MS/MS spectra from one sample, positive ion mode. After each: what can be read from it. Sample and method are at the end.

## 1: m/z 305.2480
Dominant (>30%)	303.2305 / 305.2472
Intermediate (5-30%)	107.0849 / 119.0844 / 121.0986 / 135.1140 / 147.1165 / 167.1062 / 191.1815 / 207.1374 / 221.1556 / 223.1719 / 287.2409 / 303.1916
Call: Composition C20H33O2+; not identified further. RT 569 s.

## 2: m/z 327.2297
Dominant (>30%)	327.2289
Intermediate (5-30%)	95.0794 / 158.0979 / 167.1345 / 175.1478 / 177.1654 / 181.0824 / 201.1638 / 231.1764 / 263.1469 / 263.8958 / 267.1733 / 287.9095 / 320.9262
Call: Composition C20H32NaO2+; not identified further. Another ion of the same compound would help confirm this. RT 569 s.

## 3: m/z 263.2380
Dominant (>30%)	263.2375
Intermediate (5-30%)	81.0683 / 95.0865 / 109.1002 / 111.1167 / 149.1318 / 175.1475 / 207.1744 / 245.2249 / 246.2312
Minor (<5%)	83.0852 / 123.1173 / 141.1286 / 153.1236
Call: Composition C18H31O+; not identified further. Possibly formed in the source. RT 569 s.

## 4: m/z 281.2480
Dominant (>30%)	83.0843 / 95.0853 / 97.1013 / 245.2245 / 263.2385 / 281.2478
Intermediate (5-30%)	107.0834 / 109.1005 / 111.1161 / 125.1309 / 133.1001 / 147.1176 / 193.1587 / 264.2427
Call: Composition C18H33O2+; not identified further. This scan alone may not settle the call. RT 571 s.

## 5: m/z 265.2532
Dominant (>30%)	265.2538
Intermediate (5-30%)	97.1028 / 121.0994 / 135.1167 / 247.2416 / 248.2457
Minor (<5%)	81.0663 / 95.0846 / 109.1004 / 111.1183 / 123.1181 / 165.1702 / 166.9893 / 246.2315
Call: Composition C18H33O+; not identified further. This scan alone may not settle the call. RT 574 s.

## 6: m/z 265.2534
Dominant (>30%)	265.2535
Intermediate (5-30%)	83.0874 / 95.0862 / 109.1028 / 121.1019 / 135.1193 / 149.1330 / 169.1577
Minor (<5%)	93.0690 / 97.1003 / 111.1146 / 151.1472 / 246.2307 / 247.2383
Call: Composition C18H33O+; not identified further. Possibly formed in the source. RT 574 s.

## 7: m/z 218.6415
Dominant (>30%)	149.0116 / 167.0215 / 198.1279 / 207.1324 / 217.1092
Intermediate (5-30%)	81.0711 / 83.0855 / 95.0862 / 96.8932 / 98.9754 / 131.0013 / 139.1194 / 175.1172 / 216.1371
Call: No confident formula. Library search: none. RT 575 s.

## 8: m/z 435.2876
Dominant (>30%)	169.0257 [C4H10O5P+]
Intermediate (5-30%)	112.9989 [CH6O4P+] / 435.2867 [C22H44O6P+ (precursor)]
Minor (<5%)	81.0686 / 95.0853 / 109.1011 / 133.1072 / 170.0258 / 171.0351 / 173.0534 / 300.1607 / 306.2812 / 415.3283 / 433.3289
Call: Best ion formula, uncertain: C22H44O6P+. Another ion of the same compound would help confirm this. (p = 0.64). RT 578 s.

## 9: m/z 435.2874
Dominant (>30%)	169.0267 [C4H10O5P+]
Intermediate (5-30%)	113.0001 [CH6O4P+] / 435.2881 [C22H44O6P+ (precursor)]
Minor (<5%)	97.1024 / 159.1227 / 170.0314 / 184.9521 / 197.0773 / 268.2692 / 309.0045 / 400.3429 / 412.7873 / 414.9862 / 416.2050
Call: Best ion formula, uncertain: C22H44O6P+. Another ion of the same compound would help confirm this. (p = 0.65). RT 579 s.

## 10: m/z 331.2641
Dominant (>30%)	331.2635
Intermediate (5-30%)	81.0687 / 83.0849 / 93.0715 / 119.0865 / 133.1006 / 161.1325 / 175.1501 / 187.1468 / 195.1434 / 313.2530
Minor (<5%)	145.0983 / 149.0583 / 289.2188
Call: Composition C22H35O2+; not identified further. RT 580 s.

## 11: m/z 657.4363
Dominant (>30%)	219.1770 / 267.1237 [C14H19O5+] / 323.1850 [C18H27O5+] / 489.2502 [C27H37O8+] / 545.3095 [C31H45O8+]
Intermediate (5-30%)	149.0569 / 163.1098 / 259.1689 [C17H23O2+] / 415.1745 [C23H27O7+] / 433.1885 / 471.2351 / 527.2994 [C31H43O7+] / 546.3114 / 583.3511
Call: Tentatively CC(C)(C)c1cc(CCC(=O)OCC(CO)(CO)COC(=O)CCc2cc(C(C)(C)C)c(O)c(C(C)(C)C)c2)cc(C(C)(C)C)c1O or a related isomer (C39H60O8, [M+H]+). Likely class: Benzene and substituted derivatives. (p = 0.52). RT 583 s.
Candidates for C39H60O8 [M+H]+, with the chance of each: CC(C)(C)c1cc(CCC(=O)OCC(CO)(CO)COC(=O)CCc2cc(C(C)(C)C)c(O)c(C(C)(C)C)c2)cc(C(C)(C)C)c1O 0.35; CC(C)(C)c1cc(CCC(=O)OCC(C)(COC(=O)CCc2cc(C(C)(C)C)c(O)c(C(C)(C)C)c2)C(O)O)cc(C(C)(C)C)c1O 0.04; something else 0.61

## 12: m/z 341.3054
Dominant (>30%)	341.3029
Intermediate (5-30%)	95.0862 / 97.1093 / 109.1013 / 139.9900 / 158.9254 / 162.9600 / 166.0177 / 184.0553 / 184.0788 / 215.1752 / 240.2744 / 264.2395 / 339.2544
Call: Fragments with one fitting formula: 109.1013 C8H13+, 95.0862 C7H11+. No confident formula. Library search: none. RT 584 s.

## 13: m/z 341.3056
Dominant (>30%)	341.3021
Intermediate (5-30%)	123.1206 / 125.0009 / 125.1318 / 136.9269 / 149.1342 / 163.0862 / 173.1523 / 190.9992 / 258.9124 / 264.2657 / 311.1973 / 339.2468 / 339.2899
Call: No confident formula. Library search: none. RT 587 s.

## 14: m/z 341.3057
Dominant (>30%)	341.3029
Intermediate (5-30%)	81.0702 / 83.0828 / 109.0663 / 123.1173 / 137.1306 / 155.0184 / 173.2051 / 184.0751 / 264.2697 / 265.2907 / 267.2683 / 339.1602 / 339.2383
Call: Fragments with one fitting formula: 123.1173 C9H15+, 81.0702 C6H9+. No confident formula. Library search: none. RT 588 s.

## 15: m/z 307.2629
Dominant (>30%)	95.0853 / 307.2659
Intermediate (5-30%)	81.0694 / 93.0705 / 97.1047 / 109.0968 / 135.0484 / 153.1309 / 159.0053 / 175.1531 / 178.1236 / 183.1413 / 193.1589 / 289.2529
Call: Losses from the precursor: H2O to 289.2529. Fragments with one fitting formula: 95.0853 C7H11+, 93.0705 C7H9+, 81.0694 C6H9+. No confident formula. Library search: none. RT 589 s.

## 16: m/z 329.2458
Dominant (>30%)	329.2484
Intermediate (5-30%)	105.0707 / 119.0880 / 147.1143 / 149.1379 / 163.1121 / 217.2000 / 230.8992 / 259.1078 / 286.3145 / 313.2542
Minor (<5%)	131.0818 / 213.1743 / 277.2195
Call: Fragments with one fitting formula: 163.1121 C11H15O+. No confident formula. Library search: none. RT 590 s.

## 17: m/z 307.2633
Dominant (>30%)	307.2634 [C20H35O2+ (precursor)]
Intermediate (5-30%)	81.0690 [C6H9+] / 95.0848 [C7H11+] / 109.1014 [C8H13+] / 137.1335 [C10H17+] / 151.1488 [C11H19+] / 165.1639 [C12H21+] / 223.1686 [C14H23O2+ (loss of C6H12)] / 289.2576
Minor (<5%)	121.1012 [C9H13+] / 149.1338 / 195.1359 / 209.1476 / 271.2403
Call: Composition C20H35O2+; not identified further. This scan alone may not settle the call. (p = 0.97). RT 591 s.

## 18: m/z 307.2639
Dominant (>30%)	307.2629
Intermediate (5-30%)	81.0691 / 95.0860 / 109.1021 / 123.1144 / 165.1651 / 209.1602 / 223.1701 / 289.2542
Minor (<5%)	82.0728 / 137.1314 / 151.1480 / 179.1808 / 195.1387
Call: Composition C20H35O2+; not identified further. This scan alone may not settle the call. RT 592 s.

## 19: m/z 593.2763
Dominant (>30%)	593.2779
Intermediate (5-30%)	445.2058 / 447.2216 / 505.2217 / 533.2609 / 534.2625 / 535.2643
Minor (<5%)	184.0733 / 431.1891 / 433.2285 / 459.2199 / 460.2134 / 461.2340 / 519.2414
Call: Best ion formula, uncertain: C35H37N4O5+. RT 592 s.

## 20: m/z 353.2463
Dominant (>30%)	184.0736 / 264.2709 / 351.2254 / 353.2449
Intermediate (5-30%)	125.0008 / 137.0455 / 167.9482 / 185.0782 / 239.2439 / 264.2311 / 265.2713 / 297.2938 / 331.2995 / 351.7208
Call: Fragments with one fitting formula: 137.0455 C5H5N4O+. No confident formula. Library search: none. RT 593 s.

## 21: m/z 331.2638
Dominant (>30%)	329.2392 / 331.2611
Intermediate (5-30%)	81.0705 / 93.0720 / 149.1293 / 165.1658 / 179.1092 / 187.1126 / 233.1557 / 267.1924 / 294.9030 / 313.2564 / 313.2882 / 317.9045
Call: Fragments with one fitting formula: 81.0705 C6H9+. No confident formula. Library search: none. RT 594 s.

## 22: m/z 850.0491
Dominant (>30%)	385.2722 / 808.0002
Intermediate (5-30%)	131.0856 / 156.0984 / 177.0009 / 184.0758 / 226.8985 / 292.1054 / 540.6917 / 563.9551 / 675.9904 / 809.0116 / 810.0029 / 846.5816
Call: Losses from the precursor: C3H6 to 808.0002. Fragments with one fitting formula: 131.0856 C10H11+. No confident formula. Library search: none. RT 596 s.

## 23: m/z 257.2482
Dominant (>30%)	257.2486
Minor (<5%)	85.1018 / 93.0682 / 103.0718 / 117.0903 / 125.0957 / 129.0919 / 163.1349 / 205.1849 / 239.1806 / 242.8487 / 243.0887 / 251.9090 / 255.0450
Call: Best ion formula, uncertain: C16H33O2+. Possibly formed in the source. RT 597 s.

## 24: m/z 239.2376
Dominant (>30%)	81.0698 [C6H9+] / 83.0844 / 85.0993 / 95.0853 [C7H11+] / 109.1020 [C8H13+] / 239.2384 [C16H31O+ (precursor)]
Intermediate (5-30%)	96.0885 / 97.1018 [C7H13+] / 99.1165 [C7H15+] / 111.1178 [C8H15+] / 123.1158 / 133.9697 / 137.1141 / 137.1308
Call: Ion C16H31O+, likely [M+H-H2O]+ of C16H32O2; structure open. Likely class: Fatty Acyls. This scan alone may not settle the call. (p = 0.85). RT 600 s.
Candidates for C16H32O2 [M+H-H2O]+, with the chance of each: Palmitic acid, CCCCCCCCCCCCCCCC(=O)O 0.42; 2,3-dimethyltetradecanoic acid, CCCCCCCCCCCC(C)C(C)C(=O)O 0.03; something else 0.55

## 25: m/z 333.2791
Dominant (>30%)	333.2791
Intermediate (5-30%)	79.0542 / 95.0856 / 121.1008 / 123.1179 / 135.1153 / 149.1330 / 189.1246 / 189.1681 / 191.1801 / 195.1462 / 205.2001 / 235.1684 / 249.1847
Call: Composition C22H37O2+; not identified further. RT 610 s.

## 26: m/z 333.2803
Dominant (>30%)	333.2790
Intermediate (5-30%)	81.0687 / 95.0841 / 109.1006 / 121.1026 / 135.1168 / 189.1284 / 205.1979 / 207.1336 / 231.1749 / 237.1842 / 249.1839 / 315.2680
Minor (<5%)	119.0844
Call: Best ion formula, uncertain: C22H37O2+. RT 611 s.

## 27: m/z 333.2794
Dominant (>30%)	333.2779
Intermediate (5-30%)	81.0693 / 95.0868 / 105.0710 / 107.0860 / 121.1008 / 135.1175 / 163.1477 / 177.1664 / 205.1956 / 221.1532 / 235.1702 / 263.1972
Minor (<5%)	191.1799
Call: Composition C22H37O2+; not identified further. RT 612 s.

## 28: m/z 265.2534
Dominant (>30%)	265.2529 [C18H33O+ (precursor)]
Intermediate (5-30%)	79.0533 [C6H7+] / 83.0852 [C6H11+] / 97.1032 / 121.0991 / 181.1620 / 247.2424 [C18H31+ (loss of H2O)] / 248.2533
Minor (<5%)	81.0666 / 99.0763 / 109.1027 / 125.0953 [C8H13O+] / 135.1158 / 149.1362
Call: Likely the lipid FA 18:1 (C18H34O2, [M+H-H2O]+). (p = 0.76). RT 613 s.

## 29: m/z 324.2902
Dominant (>30%)	247.2440 / 265.2545 / 283.2640 [C18H35O2+ (loss of C2H3N)]
Intermediate (5-30%)	83.0854 [C6H11+] / 85.1017 [C6H13+] / 111.1174 [C8H15+] / 121.1004 [C9H13+] / 125.0965 [C8H13O+] / 135.1168 [C10H15+] / 149.1331 [C11H17+] / 153.1265 [C10H17O+] / 163.1477 [C12H19+] / 167.1434 [C11H19O+] / 266.2535
Call: Best ion formula, uncertain: C20H38NO2+. (p = 0.64). RT 613 s.

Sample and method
Organism or sample type: Mus musculus
Acquired on: maXis
Treatment: poly I:C, no Streptococcus
Material: small intestine
Data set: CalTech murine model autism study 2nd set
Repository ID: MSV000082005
